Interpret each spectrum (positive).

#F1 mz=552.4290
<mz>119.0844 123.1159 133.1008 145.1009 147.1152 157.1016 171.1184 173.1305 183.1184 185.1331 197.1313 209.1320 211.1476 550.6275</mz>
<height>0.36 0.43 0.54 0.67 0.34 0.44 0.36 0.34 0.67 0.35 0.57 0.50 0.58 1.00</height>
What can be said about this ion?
Fragments with one fitting formula: 157.1016 C12H13+, 145.1009 C11H13+, 133.1008 C10H13+. Observed at 9.7 min.

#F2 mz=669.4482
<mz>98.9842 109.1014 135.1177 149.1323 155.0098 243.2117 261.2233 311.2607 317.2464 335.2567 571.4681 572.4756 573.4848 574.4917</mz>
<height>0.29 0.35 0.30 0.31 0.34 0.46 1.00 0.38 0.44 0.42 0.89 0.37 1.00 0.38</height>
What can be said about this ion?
Ion formula probably C37H66O8P+. Observed at 9.8 min.

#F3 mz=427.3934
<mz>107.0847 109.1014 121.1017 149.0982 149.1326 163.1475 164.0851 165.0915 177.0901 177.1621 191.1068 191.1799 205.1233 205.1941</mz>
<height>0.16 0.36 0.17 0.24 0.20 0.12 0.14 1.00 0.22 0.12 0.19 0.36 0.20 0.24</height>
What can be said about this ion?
Ion formula probably C30H51O+. Another ion of the same compound would help confirm this. Some main peaks are unassigned, so the spectrum may be mixed. Observed at 9.8 min.

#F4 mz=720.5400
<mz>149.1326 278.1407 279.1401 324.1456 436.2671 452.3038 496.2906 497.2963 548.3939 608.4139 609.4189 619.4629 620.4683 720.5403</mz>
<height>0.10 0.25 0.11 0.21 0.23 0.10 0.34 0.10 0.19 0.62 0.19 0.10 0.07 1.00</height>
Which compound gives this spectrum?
Fragments with one fitting formula: 149.1326 C11H17+. Observed at 9.8 min.

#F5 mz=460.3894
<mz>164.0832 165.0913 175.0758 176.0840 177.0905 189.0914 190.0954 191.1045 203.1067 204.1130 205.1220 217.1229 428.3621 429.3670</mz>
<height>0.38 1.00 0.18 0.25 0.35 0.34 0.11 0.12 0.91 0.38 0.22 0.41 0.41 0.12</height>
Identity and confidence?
Tentative formulas, best first: C28H50N3O2+ 0.49. Observed at 9.9 min.

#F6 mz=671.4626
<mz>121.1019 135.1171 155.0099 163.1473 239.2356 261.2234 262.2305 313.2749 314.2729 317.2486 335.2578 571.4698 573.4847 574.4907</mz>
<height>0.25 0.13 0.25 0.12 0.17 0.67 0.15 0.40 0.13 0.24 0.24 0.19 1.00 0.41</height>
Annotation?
Composition C37H68O8P+; not identified further. Observed at 9.9 min.

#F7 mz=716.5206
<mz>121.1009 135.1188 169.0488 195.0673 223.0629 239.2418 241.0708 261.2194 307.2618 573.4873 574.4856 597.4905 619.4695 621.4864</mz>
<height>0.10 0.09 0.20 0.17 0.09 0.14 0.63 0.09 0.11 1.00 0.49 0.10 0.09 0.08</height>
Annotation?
Ion formula probably C39H75NO8P+. Class: Glycerophospholipids. Observed at 9.9 min.
Peak assignments: m/z 121.1009 C9H13+; m/z 169.0488 C8H9O4+; m/z 195.0673 C13H9NO+•; m/z 573.4873 C37H65O4+ (C2H10NO4P lost); m/z 574.4856 C36H64NO4+ (C3H11O4P lost); m/z 619.4695 C34H68O7P+ (C5H7NO lost); m/z 621.4864 C34H70O7P+ (C5H5NO lost)

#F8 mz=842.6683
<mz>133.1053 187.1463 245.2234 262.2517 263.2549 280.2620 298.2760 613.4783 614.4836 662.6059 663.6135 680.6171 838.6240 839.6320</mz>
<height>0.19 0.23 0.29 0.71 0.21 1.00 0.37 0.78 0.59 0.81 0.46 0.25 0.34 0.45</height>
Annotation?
Composition C48H92NO10+; not identified further. Observed at 9.9 min.

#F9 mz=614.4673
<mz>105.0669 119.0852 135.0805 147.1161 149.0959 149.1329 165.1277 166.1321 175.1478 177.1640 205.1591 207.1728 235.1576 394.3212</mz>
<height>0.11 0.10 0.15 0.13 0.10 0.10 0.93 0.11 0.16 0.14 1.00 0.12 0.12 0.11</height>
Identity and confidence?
Tentative formulas, best first: C40H60N3O2+ 0.11. Fragments with one fitting formula: 165.1277 C11H17O+, 149.1329 C11H17+, 135.0805 C9H11O+, 119.0852 C9H11+. Observed at 10.0 min.

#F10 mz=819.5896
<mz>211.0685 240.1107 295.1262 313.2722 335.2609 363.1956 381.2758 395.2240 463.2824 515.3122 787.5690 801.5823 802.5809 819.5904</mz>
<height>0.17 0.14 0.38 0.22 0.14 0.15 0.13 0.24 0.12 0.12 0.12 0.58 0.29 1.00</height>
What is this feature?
Neutral losses: H2O to 801.5823. Observed at 10.0 min.

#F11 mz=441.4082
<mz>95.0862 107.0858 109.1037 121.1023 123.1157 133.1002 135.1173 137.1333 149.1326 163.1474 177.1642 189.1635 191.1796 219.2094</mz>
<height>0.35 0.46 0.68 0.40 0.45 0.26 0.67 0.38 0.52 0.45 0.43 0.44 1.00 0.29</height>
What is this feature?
Likely formula C31H52O ([M+H]+, ion C31H53O+). Observed at 10.0 min.
Peak assignments: m/z 95.0862 C7H11+; m/z 107.0858 C8H11+; m/z 121.1023 C9H13+; m/z 135.1173 C10H15+; m/z 137.1333 C10H17+; m/z 149.1326 C11H17+; m/z 163.1474 C12H19+; m/z 177.1642 C13H21+; m/z 189.1635 C14H21+; m/z 191.1796 C14H23+

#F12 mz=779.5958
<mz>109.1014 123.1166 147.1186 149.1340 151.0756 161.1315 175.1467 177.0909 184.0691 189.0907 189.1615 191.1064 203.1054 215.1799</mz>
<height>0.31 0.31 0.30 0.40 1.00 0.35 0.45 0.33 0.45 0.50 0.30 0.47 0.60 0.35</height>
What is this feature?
Fragments with one fitting formula: 123.1166 C9H15+, 109.1014 C8H13+. Observed at 10.0 min.

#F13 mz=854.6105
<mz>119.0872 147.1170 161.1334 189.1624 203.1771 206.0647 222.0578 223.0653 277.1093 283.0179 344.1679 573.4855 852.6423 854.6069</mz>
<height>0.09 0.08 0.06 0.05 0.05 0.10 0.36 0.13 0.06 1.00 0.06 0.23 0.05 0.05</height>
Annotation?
Fragments with one fitting formula: 161.1334 C12H17+, 147.1170 C11H15+. Observed at 10.2 min.

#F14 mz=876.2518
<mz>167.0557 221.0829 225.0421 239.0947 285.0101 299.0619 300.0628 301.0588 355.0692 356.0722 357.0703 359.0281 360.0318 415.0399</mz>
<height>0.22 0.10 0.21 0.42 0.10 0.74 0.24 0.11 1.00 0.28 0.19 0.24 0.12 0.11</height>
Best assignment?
Reads as siloxane background ion. Observed at 10.4 min.

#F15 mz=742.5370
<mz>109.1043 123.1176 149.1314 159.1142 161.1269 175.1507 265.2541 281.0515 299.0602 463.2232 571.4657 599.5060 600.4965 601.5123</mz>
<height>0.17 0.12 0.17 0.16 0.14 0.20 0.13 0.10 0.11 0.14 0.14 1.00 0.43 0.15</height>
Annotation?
Fragments with one fitting formula: 123.1176 C9H15+. Observed at 10.4 min.

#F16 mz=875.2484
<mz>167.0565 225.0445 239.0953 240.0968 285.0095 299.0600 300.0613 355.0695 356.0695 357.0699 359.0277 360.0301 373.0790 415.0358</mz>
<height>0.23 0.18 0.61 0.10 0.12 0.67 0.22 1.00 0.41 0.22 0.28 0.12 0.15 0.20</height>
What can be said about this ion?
Reads as siloxane background ion. Observed at 10.4 min.

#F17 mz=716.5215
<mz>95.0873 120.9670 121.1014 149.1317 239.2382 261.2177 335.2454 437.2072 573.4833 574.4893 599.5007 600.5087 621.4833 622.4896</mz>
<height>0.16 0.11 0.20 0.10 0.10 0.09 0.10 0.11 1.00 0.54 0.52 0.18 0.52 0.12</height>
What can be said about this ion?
Fragments with one fitting formula: 121.1014 C9H13+. Observed at 10.6 min.

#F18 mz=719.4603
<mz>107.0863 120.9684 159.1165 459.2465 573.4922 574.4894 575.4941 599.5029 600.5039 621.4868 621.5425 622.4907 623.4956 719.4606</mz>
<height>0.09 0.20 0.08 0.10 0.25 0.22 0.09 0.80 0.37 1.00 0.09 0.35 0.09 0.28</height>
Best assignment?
Likely formula C39H69O8P ([M+Na]+, ion C39H69NaO8P+). Observed at 10.7 min.
Peak assignments: m/z 107.0863 C8H11+; m/z 120.9684 C2H2O4P+; m/z 159.1165 C12H15+; m/z 459.2465 C21H41NaO7P+; m/z 599.5029 C37H68NaO4+ (C2HO4P lost); m/z 621.4868 C39H66NaO4+ (H3PO4 lost); m/z 719.4606 C39H69NaO8P+ (precursor)

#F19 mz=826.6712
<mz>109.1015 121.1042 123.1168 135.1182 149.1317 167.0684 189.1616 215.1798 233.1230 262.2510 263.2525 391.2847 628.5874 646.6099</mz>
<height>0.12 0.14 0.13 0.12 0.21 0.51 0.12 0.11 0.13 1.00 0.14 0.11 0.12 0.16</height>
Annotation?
Ion formula probably C48H92NO9+. A better scan would help confirm this. Observed at 11.0 min.

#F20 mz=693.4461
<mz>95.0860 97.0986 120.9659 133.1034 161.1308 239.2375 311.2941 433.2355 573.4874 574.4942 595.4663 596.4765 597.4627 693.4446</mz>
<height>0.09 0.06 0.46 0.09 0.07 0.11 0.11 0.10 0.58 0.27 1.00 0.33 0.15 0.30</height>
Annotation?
Composition C37H67NaO8P+; not identified further. Observed at 11.1 min.

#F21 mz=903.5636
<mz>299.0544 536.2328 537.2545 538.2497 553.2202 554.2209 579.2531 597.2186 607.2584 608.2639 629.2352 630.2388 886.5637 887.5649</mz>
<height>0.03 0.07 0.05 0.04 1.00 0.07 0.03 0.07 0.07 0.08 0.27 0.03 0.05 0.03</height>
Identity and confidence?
Ion formula probably C55H75N4O7+. Class: Tetrapyrroles and derivatives. A better scan would help confirm this. Observed at 11.5 min.
Peak assignments: m/z 553.2202 C34H33O7+; m/z 607.2584 C35H35N4O6+; m/z 608.2639 C37H38NO7+

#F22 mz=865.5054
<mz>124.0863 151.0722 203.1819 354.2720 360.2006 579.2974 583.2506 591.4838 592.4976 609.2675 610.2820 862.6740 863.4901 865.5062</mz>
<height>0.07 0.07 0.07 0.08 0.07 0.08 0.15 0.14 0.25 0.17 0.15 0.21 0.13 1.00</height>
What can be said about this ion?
Ion formula probably C48H74NaO12+. Observed at 11.5 min.
Peak assignments: m/z 151.0722 C7H12NaO2+; m/z 579.2974 C34H43O8+; m/z 583.2506 C30H40NaO10+; m/z 591.4838 C33H67O8+; m/z 609.2675 C32H42NaO10+; m/z 865.5062 C48H74NaO12+ (precursor)

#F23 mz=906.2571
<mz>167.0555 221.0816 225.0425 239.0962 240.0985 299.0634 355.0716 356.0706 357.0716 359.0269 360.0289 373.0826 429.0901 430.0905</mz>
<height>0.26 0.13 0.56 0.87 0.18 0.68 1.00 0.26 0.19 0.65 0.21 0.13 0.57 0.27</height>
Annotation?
Reads as siloxane background ion. Observed at 11.6 min.

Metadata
Species: Acer (maple)
Acquired on: maXis
Study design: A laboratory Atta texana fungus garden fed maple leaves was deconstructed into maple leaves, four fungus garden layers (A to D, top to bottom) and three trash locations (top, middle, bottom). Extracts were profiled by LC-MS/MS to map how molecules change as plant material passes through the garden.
Material: maple leaves
Method: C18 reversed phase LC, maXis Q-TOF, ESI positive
Extract: dichloromethane-methanol (2:1)
Dataset: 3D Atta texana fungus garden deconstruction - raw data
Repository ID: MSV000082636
